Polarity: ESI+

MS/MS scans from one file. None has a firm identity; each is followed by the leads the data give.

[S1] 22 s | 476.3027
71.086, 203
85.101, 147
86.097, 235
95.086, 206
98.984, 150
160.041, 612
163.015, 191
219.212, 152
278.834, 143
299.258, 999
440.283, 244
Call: Mass differences fit 2 H2O to 440.283. Low-mass fragments fit 95.086 C7H11+, 86.097 C5H12N+, 85.101 C6H13+, 71.086 C5H11+. Commonly read as 86.097 (leucine or isoleucine immonium), though other structures fit.

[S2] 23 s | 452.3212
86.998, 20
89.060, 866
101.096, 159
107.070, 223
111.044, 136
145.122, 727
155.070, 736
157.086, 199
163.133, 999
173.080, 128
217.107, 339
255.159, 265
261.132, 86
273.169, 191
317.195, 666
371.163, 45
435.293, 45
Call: [M+NH4]+ of C22H42O8; best candidate, uncertain: Bis[2-(2-butoxyethoxy)ethyl] hexandioate, CCCCOCCOCCOC(=O)CCCCC(=O)OCCOCCOCCCC. Confidence 0.70.
Peaks:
  89.060 = C4H9O2+
  101.096 = C6H13O+
  107.070 = C4H11O3+
  111.044 = C6H7O2+
  145.122 = C8H17O2+
  155.070 = C8H11O3+
  157.086 = C8H13O3+
  163.133 = C8H19O3+
  173.080 = C8H13O4+
  217.107 = C10H17O5+
Candidates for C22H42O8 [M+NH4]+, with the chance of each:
  0.70 Bis[2-(2-butoxyethoxy)ethyl] hexandioate, CCCCOCCOCCOC(=O)CCCCC(=O)OCCOCCOCCCC
  0.03 bis[2-(2-butoxyethoxy)ethyl] 2-propylpropanedioate, CCCCOCCOCCOC(=O)C(CCC)C(=O)OCCOCCOCCCC
  0.27 other

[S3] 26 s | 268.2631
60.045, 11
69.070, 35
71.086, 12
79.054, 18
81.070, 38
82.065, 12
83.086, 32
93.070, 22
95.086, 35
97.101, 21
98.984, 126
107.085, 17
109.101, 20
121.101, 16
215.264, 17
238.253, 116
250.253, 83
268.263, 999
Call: Composition C17H34NO+; not identified further. Confidence 1.00.
Peaks:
  60.045 = C2H6NO+
  69.070 = C5H9+
  71.086 = C5H11+
  79.054 = C6H7+
  81.070 = C6H9+
  82.065 = C5H8N+
  83.086 = C6H11+
  93.070 = C7H9+
  95.086 = C7H11+
  97.101 = C7H13+
  107.085 = C8H11+
  109.101 = C8H13+
  121.101 = C9H13+
  238.253 = C16H32N+ loss of CH2O
  250.253 = C17H32N+ loss of H2O
  268.263 = C17H34NO+ (precursor)

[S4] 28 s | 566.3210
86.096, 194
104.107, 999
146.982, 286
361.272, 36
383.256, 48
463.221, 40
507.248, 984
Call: Likely the lipid LPC 20:4 (C28H50NO7P, [M+Na]+). Confidence 0.89.
Peaks:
  86.096 = C5H12N+
  104.107 = C5H14NO+
  146.982 = C2H5NaO4P+
  463.221 = C23H37NaO6P+
  507.248 = C25H41NaO7P+ loss of C3H9N

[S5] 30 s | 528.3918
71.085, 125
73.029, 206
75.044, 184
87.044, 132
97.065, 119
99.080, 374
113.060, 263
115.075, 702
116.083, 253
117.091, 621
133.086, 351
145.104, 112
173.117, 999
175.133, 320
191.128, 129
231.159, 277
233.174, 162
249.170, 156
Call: Low-mass fragments fit 173.117 C9H17O3+, 133.086 C6H13O3+, 117.091 C6H13O2+, 115.075 C6H11O2+, 113.060 C6H9O2+, 99.080 C6H11O+, 97.065 C6H9O+, 87.044 C4H7O2+, 75.044 C3H7O2+, 73.029 C3H5O2+, 71.085 C5H11+. Commonly read as 133.086 (polyethylene glycol unit), though other structures fit.

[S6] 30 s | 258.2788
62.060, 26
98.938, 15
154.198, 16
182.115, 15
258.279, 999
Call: Composition C16H36NO+; not identified further.

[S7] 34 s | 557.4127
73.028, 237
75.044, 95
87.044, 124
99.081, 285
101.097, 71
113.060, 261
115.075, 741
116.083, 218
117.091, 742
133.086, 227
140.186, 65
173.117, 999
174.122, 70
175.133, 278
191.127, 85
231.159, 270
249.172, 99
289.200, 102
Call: Low-mass fragments fit 173.117 C9H17O3+, 133.086 C6H13O3+, 117.091 C6H13O2+, 115.075 C6H11O2+, 113.060 C6H9O2+, 99.081 C6H11O+, 87.044 C4H7O2+, 75.044 C3H7O2+, 73.028 C3H5O2+. Commonly read as 133.086 (polyethylene glycol unit), though other structures fit.

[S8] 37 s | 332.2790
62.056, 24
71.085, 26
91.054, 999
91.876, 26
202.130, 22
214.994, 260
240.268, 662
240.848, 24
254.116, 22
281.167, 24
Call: Tentative composition C18H38NO4+. Confidence 0.84.
Peaks:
  91.054 = C7H7+
  240.268 = C16H34N+ loss of C2H4O4

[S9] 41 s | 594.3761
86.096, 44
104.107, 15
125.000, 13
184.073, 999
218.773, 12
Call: Tentatively the lipid PC 21:1;O (C29H56NO9P, [M+H]+). Confidence 0.54.
Peaks:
  86.096 = C5H12N+
  184.073 = C5H15NO4P+

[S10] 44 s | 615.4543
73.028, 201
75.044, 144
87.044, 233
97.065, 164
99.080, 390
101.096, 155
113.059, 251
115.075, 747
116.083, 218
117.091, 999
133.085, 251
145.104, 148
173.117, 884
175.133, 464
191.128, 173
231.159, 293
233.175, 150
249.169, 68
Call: Low-mass fragments fit 173.117 C9H17O3+, 117.091 C6H13O2+, 115.075 C6H11O2+, 113.059 C6H9O2+, 101.096 C6H13O+, 99.080 C6H11O+, 97.065 C6H9O+, 87.044 C4H7O2+, 75.044 C3H7O2+, 73.028 C3H5O2+.

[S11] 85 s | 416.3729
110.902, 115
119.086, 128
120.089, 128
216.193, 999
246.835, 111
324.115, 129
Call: Tentative composition C24H50NO4+. Some main peaks are unassigned, so the spectrum may be mixed.

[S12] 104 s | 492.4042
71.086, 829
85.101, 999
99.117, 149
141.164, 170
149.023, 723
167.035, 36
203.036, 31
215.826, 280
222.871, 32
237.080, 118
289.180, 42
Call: [M+NH4]+ of C30H50O4; a weak lead is Diundecyl phthalate, CCCCCCCCCCCOC(=O)c1ccccc1C(=O)OCCCCCCCCCCC or something close to it. Likely class: Benzene and substituted derivatives. Confidence 0.56.
Peaks:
  71.086 = C5H11+
  85.101 = C6H13+
  99.117 = C7H15+
  141.164 = C10H21+
  149.023 = C8H5O3+
Candidates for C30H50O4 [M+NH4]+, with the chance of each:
  0.09 Diundecyl phthalate, CCCCCCCCCCCOC(=O)c1ccccc1C(=O)OCCCCCCCCCCC
  0.04 1-O-decyl 2-O-dodecyl benzene-1,2-dicarboxylate, CCCCCCCCCCCCOC(=O)c1ccccc1C(=O)OCCCCCCCCCC
  0.03 bis(9-methyldecyl) benzene-1,2-dicarboxylate, CC(C)CCCCCCCCOC(=O)c1ccccc1C(=O)OCCCCCCCCC(C)C
  0.84 other
